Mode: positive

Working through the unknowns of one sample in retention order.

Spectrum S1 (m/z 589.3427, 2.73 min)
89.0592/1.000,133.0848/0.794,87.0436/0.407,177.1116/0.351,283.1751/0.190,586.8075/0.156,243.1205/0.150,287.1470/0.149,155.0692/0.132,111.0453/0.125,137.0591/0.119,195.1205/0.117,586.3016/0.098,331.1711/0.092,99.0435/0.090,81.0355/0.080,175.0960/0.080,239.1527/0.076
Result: Best ion formula, uncertain: C26H53O14+.
Fragment ions: 287.1470 C14H23O6+; 283.1751 C12H27O7+; 177.1116 C8H17O4+; 175.0960 C8H15O4+; 155.0692 C8H11O3+; 137.0591 C8H9O2+; 133.0848 C6H13O3+; 99.0435 C5H7O2+; 89.0592 C4H9O2+; 87.0436 C4H7O2+
Ranked candidates for C26H52O14 [M+H]+: COC(=O)CCOCCOCCOCCOCCOCCOCCOCCOCCOCCOCCOCCO (0.09); CC(=O)OCCOCCOCCOCCOCCOCCOCCOCCOCCOCCOCCOCCO (in silico) (0.04); something else (0.87)

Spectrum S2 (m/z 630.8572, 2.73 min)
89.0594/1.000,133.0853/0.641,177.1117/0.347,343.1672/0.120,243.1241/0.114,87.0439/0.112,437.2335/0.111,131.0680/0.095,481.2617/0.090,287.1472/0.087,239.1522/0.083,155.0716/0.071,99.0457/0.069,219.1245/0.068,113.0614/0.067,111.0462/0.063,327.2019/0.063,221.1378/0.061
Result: By mass alone: 89.0594 C4H9O2+, 87.0439 C4H7O2+. Often a marker: 89.0594 (polyethylene glycol unit); isomers are possible.

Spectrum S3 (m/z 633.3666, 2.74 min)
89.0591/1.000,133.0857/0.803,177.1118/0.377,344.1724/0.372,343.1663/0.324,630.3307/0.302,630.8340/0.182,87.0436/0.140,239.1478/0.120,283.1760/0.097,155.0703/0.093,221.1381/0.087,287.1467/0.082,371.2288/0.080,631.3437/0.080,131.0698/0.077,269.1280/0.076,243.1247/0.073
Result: [M+H]+ of C28H56O15; best candidate, uncertain: COC(=O)CCOCCOCCOCCOCCOCCOCCOCCOCCOCCOCCOCCOCCO. This scan alone may not settle the call.
Fragment ions: 371.2288 C16H35O9+; 287.1467 C14H23O6+; 283.1760 C12H27O7+; 239.1478 C10H23O6+; 221.1381 C10H21O5+; 177.1118 C8H17O4+; 155.0703 C8H11O3+; 133.0857 C6H13O3+; 131.0698 C6H11O3+; 89.0591 C4H9O2+; 87.0436 C4H7O2+
Ranked candidates for C28H56O15 [M+H]+: COC(=O)CCOCCOCCOCCOCCOCCOCCOCCOCCOCCOCCOCCOCCO (0.62); something else (0.38)

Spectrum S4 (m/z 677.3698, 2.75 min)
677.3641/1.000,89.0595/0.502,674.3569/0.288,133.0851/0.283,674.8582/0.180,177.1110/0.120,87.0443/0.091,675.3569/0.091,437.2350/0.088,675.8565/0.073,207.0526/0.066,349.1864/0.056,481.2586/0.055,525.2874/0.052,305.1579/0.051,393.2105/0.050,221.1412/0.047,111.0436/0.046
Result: By mass alone: 89.0595 C4H9O2+, 87.0443 C4H7O2+. Often a marker: 89.0595 (polyethylene glycol unit); isomers are possible.

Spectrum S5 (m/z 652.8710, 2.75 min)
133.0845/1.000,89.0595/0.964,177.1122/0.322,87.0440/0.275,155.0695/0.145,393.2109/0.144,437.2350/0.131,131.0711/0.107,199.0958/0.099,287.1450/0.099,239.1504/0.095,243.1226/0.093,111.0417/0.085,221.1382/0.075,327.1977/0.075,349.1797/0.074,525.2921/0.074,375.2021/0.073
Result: By mass alone: 131.0711 C6H11O3+, 89.0595 C4H9O2+, 87.0440 C4H7O2+. Often a marker: 89.0595 (polyethylene glycol unit); isomers are possible.

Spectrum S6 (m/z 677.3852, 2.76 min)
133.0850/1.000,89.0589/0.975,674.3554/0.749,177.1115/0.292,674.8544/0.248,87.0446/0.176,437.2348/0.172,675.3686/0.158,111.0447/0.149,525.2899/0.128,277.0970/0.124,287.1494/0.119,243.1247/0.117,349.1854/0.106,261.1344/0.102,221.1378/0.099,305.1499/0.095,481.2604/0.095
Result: By mass alone: 111.0447 C6H7O2+, 89.0589 C4H9O2+, 87.0446 C4H7O2+. Often a marker: 89.0589 (polyethylene glycol unit); isomers are possible.

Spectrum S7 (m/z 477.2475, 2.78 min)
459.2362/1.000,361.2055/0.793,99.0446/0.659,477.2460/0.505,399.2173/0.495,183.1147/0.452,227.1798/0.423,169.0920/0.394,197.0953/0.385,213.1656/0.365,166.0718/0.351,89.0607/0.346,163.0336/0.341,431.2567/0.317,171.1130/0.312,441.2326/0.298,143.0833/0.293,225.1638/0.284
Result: Composition C26H37O8+; not identified further. This scan alone may not settle the call.

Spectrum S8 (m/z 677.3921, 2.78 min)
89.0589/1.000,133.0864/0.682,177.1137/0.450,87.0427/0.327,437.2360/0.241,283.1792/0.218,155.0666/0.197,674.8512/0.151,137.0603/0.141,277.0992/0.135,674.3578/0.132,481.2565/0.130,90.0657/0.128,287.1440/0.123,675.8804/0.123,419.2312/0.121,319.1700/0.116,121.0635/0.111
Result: By mass alone: 133.0864 C6H13O3+, 89.0589 C4H9O2+. Often a marker: 133.0864 (polyethylene glycol unit), 89.0589 (polyethylene glycol unit); isomers are possible.

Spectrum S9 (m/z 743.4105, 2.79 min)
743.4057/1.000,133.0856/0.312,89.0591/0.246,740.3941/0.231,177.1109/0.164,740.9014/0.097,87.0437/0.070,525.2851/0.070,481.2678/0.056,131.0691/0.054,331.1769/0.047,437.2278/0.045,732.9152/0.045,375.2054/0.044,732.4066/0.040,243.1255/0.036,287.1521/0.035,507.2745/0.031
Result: By mass alone: 89.0591 C4H9O2+, 87.0437 C4H7O2+. Often a marker: 89.0591 (polyethylene glycol unit); isomers are possible.

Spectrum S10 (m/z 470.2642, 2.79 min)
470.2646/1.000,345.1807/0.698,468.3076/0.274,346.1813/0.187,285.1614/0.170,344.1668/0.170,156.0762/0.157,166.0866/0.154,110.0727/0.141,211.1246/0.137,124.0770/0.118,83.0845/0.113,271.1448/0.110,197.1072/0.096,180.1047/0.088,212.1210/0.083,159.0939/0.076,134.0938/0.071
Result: By mass alone: 156.0762 C6H10N3O2+, 83.0845 C6H11+.

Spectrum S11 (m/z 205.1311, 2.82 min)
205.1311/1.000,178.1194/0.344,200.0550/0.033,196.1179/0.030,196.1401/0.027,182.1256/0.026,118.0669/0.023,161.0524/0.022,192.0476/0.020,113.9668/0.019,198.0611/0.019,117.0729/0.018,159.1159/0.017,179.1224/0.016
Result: Composition C10H18N2NaO+; not identified further. This scan alone may not settle the call.
Fragment ions: 205.1311 precursor; 178.1194 C9H17NNaO+

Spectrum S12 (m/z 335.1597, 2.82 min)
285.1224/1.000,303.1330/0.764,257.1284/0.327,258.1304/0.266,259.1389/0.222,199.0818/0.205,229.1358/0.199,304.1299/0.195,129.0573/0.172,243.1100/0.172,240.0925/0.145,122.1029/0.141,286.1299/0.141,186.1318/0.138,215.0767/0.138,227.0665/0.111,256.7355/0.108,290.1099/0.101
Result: Best ion formula, uncertain: C17H23N2O5+.
Fragment ions: 303.1330 C16H19N2O4+; 286.1299 C16H18N2O3+•; 285.1224 C16H17N2O3+; 257.1284 C15H17N2O2+; 243.1100 C11H17NO5+•; 227.0665 C9H11N2O5+; 129.0573 C9H7N+•

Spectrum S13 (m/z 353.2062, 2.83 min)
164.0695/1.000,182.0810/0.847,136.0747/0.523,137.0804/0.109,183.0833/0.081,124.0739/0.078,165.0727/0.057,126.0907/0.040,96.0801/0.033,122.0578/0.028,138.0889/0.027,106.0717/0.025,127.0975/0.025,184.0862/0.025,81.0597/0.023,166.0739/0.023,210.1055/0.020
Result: Best ion formula, uncertain: C18H29N2O5+.
Fragment ions: 182.0810 C9H12NO3+; 164.0695 C9H10NO2+; 136.0747 C8H10NO+; 126.0907 C7H12NO+

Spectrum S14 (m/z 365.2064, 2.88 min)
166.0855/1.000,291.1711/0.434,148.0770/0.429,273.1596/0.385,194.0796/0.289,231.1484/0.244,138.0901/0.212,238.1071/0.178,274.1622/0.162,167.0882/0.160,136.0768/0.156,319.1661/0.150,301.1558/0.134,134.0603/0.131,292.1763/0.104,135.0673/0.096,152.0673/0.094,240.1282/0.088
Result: Best ion formula, uncertain: C19H29N2O5+.
Fragment ions: 319.1661 C17H23N2O4+; 301.1558 C17H21N2O3+; 291.1711 C16H23N2O3+; 273.1596 C16H21N2O2+; 238.1071 C12H16NO4+; 231.1484 C14H19N2O+; 194.0796 C10H12NO3+; 166.0855 C9H12NO2+; 134.0603 C8H8NO+

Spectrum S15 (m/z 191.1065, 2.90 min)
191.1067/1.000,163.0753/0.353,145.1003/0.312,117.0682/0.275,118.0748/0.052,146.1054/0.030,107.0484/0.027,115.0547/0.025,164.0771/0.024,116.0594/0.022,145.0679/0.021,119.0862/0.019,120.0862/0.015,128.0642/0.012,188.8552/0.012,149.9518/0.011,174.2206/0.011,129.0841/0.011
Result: Composition C12H15O2+; not identified further. This scan alone may not settle the call.
Fragment ions: 191.1067 precursor; 163.0753 C10H11O2+; 145.1003 C11H13+; 119.0862 C9H11+; 115.0547 C9H7+; 107.0484 C7H7O+

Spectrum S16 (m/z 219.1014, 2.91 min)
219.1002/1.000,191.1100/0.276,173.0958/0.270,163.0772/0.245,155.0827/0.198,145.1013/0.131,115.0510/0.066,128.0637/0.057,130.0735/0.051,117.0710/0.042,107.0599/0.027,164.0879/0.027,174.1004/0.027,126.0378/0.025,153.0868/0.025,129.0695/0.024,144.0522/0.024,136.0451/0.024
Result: Composition C13H15O3+; not identified further. This scan alone may not settle the call.

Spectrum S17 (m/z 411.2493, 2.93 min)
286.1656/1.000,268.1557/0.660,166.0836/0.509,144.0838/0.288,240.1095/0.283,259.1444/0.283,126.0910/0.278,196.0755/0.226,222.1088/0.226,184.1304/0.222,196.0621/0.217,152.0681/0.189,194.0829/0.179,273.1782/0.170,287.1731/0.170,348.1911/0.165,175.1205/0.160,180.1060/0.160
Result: C21H35N2O6+; most likely C21H34N2O6 as [M+H]+. No structure assigned. This scan alone may not settle the call.
Fragment ions: 348.1911 C20H28O5+•; 286.1656 C14H24NO5+; 268.1557 C14H22NO4+; 240.1095 C11H16N2O4+•; 196.0755 C13H10NO+; 196.0621 C12H8N2O+•; 194.0829 C13H10N2+•; 126.0910 C7H12NO+

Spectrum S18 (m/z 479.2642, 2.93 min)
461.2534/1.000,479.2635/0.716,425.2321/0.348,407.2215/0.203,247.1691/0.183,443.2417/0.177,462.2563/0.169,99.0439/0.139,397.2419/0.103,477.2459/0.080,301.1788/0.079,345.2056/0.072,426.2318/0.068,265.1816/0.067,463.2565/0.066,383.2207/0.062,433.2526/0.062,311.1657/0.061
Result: C26H39O8+; most likely C26H38O8 as [M+H]+. No structure assigned.
Fragment ions: 479.2635 precursor; 461.2534 C26H37O7+; 443.2417 C26H35O6+; 425.2321 C26H33O5+; 407.2215 C26H31O4+; 383.2207 C24H31O4+; 345.2056 C21H29O4+; 301.1788 C19H25O3+; 247.1691 C16H23O2+; 99.0439 C5H7O2+

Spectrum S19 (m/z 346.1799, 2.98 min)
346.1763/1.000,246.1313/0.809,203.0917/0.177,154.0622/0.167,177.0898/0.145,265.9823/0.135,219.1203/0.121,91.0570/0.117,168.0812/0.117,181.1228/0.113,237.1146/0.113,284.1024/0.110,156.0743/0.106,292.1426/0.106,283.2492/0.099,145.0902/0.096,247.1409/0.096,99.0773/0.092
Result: No confident match or formula.

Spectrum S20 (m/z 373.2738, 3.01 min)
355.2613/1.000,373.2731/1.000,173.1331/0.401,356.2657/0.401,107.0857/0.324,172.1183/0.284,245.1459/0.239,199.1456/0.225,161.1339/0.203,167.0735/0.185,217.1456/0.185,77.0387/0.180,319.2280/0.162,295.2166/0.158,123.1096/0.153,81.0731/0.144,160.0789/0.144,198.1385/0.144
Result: Composition C24H37O3+; not identified further. Much of the strong signal is not assigned to this ion.

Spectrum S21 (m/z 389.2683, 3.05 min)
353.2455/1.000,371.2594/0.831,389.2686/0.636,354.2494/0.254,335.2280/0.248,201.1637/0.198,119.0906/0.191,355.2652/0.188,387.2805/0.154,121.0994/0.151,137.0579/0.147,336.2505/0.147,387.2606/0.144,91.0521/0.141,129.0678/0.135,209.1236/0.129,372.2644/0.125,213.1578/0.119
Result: Composition C24H37O4+; not identified further.

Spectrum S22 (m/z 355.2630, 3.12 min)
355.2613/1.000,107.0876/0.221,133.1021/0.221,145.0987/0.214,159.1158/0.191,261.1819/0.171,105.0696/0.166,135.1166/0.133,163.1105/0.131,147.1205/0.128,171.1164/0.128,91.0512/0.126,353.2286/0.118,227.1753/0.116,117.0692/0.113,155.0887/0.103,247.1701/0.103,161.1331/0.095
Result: Composition C24H35O2+; not identified further. Possibly formed in the source.

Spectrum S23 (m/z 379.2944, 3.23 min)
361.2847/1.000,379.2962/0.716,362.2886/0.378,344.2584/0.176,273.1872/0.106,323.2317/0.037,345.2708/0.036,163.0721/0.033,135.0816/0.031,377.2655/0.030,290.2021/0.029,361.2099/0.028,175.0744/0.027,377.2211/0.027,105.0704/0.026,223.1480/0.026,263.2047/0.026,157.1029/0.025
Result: Best ion formula, uncertain: C22H39N2O3+. This scan alone may not settle the call.
Fragment ions: 379.2962 precursor; 361.2847 C22H37N2O2+; 344.2584 C22H34NO2+

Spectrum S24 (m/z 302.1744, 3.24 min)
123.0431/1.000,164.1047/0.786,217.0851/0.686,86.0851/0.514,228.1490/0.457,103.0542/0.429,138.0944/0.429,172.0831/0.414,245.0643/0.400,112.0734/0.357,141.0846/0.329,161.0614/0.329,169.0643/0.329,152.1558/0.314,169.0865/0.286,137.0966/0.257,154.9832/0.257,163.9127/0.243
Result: By mass alone: 137.0966 C9H13O+, 103.0542 C8H7+.

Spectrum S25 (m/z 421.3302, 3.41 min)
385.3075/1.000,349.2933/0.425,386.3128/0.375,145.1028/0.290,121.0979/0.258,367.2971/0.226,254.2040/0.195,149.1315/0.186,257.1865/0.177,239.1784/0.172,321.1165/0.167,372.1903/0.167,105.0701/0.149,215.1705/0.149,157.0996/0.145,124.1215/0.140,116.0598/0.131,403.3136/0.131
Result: Best ion formula, uncertain: C26H45O4+. Much of the strong signal is not assigned to this ion.
